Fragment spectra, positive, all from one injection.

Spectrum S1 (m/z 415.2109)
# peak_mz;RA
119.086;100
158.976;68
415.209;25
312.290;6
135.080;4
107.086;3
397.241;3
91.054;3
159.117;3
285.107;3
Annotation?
Composition C24H31O6+; not identified further. This scan alone may not settle the call. It comes off at 9.5 min.
Peak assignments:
- 415.209: C24H31O6+ (precursor)
- 119.086: C9H11+
Ranked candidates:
- CC1=C2CC(=O)OC(C)(C)C2=CCC2(C)C3=C(COC3=O)C(C)(C(=O)C(C)O)CC12 as [M+H]+, p=6%
- Chrolactomycin, C=C1C(=O)C2(OC)C(=O)OC34CC(C)C(C(=O)O)=CC3CCCC(C)CC(C)C1OC24 as [M+H-H2O]+, p=4%
- Austinoneol, C=C1C2(C)CC3=C(C)C4(C=CC(=O)OC4(C)C)CCC3(C)C1(C(=O)OC)C(=O)C2O as [M+H]+, p=4%
- none of these, p=86%

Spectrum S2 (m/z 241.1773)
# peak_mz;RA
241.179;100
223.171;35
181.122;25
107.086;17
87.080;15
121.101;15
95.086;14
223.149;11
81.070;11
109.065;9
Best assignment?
By mass alone: 87.080 C5H11O+. It comes off at 9.5 min.

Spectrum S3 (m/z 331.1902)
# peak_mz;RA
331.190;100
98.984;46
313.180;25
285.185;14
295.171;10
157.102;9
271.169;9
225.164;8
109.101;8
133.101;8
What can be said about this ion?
Composition C20H27O4+; not identified further. It comes off at 9.5 min.
Peak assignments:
- 331.190: C20H27O4+ (precursor)
- 313.180: C20H25O3+ loss of H2O
- 285.185: C19H25O2+ loss of CH2O2
- 271.169: C18H23O2+ loss of C2H4O2
- 225.164: C17H21+
- 157.102: C12H13+
- 133.101: C10H13+
- 109.101: C8H13+

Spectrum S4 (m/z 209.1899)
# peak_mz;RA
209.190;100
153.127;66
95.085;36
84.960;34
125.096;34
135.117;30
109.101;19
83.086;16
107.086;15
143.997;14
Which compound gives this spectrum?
Composition C14H25O+; not identified further. It comes off at 9.5 min.
Peak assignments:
- 209.190: C14H25O+ (precursor)
- 153.127: C10H17O+ loss of C4H8
- 135.117: C10H15+ loss of C4H10O
- 125.096: C8H13O+ loss of C6H12
- 109.101: C8H13+
- 107.086: C8H11+
- 95.085: C7H11+
- 83.086: C6H11+
Ranked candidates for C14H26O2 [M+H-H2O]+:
- 2,4,7,9-Tetramethyl-5-decyne-4,7-diol, CC(C)CC(C)(O)C#CC(C)(O)CC(C)C, p=30%
- none of these, p=70%

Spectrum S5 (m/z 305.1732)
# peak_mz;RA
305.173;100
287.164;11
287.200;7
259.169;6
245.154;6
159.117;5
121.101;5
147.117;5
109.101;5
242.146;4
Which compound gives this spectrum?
By mass alone: 159.117 C12H15+, 147.117 C11H15+, 121.101 C9H13+, 109.101 C8H13+. It comes off at 9.5 min.

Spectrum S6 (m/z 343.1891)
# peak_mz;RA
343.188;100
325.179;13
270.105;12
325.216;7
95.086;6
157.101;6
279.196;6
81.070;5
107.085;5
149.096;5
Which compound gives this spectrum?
Neutral losses: H2O to 325.179. By mass alone: 157.101 C12H13+, 149.096 C10H13O+, 107.085 C8H11+, 95.086 C7H11+, 81.070 C6H9+. It comes off at 9.5 min.

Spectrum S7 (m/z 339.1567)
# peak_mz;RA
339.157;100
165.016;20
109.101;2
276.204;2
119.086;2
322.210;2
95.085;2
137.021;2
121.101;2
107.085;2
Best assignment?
Tentative composition C19H24NaO4+. Another ion of the same compound would help confirm this. It comes off at 9.5 min.
Peak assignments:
- 339.157: C19H24NaO4+ (precursor)
- 165.016: C6H6NaO4+
- 137.021: C5H6NaO3+
- 121.101: C9H13+
- 119.086: C9H11+
- 109.101: C8H13+
- 107.085: C8H11+
- 95.085: C7H11+

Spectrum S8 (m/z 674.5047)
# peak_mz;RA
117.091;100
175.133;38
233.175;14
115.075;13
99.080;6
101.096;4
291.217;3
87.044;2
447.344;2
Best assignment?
[M+NH4]+ of C33H68O12, probably PPG (11), CC(O)COC(C)COC(C)COC(C)COC(C)COC(C)COC(C)COC(C)COC(C)COC(C)COC(C)CO. Likely class: Organooxygen compounds. It comes off at 9.6 min.
Peak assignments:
- 233.175: C12H25O4+
- 175.133: C9H19O3+
- 117.091: C6H13O2+
- 115.075: C6H11O2+
- 101.096: C6H13O+
- 99.080: C6H11O+
Ranked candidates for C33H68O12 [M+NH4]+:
- PPG (11), CC(O)COC(C)COC(C)COC(C)COC(C)COC(C)COC(C)COC(C)COC(C)COC(C)COC(C)CO, p=71%
- none of these, p=29%

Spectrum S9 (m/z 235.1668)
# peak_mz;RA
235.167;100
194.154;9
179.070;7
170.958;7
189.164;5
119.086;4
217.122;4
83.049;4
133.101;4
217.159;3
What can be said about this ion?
By mass alone: 83.049 C5H7O+. It comes off at 9.6 min.

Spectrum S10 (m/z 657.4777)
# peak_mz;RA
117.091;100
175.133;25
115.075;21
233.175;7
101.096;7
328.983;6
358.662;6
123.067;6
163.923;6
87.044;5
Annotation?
[M+H]+ of C33H68O12, probably PPG (11), CC(O)COC(C)COC(C)COC(C)COC(C)COC(C)COC(C)COC(C)COC(C)COC(C)COC(C)CO. Likely class: Organooxygen compounds. It comes off at 9.6 min.
Peak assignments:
- 233.175: C12H25O4+
- 175.133: C9H19O3+
- 117.091: C6H13O2+
- 115.075: C6H11O2+
- 101.096: C6H13O+
- 87.044: C4H7O2+
Ranked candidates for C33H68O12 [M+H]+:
- PPG (11), CC(O)COC(C)COC(C)COC(C)COC(C)COC(C)COC(C)COC(C)COC(C)COC(C)COC(C)CO, p=87%
- none of these, p=13%

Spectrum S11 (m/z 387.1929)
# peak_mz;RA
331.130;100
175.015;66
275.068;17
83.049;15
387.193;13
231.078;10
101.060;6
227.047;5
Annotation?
Tentative composition C21H27N2O5+. This scan alone may not settle the call. It comes off at 9.6 min.

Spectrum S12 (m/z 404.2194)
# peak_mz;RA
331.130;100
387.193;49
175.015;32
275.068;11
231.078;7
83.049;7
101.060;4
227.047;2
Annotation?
Reads as metal adduct ion. It comes off at 9.6 min.

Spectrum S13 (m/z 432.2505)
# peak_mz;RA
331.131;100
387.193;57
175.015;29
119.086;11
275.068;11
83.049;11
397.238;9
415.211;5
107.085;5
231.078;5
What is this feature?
Tentative formulas, best first: C21H39NO6P+ (score 0.30, explains 94%). Neutral losses: C2H7N to 387.193. By mass alone: 119.086 C9H11+, 107.085 C8H11+, 83.049 C5H7O+. It comes off at 9.6 min.

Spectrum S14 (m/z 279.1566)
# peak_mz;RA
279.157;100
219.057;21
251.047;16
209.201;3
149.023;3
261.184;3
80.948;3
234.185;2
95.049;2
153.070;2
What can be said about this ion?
Tentative composition C14H24NaO4+. It comes off at 9.6 min.

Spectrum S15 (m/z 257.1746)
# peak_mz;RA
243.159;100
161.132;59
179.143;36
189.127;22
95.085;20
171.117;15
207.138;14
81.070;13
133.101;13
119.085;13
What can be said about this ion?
Tentatively the lipid FA 13:2;O2 methyl ester (C14H24O4, [M+H]+). It comes off at 9.6 min.
Peak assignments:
- 243.159: C13H23O4+ loss of CH2
- 207.138: C13H19O2+ loss of CH6O2
- 189.127: C13H17O+ loss of CH8O3
- 179.143: C12H19O+ loss of C2H6O3
- 171.117: C13H15+ loss of CH10O4
- 161.132: C12H17+ loss of C2H8O4
- 133.101: C10H13+
- 119.085: C9H11+
- 95.085: C7H11+
- 81.070: C6H9+

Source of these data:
Source given for the study: environmental samples
Acquired on: Q Exactive
This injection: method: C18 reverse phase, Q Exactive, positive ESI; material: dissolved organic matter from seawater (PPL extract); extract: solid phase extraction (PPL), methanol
Title: Lab ETNP 2017 and 2018
Accession: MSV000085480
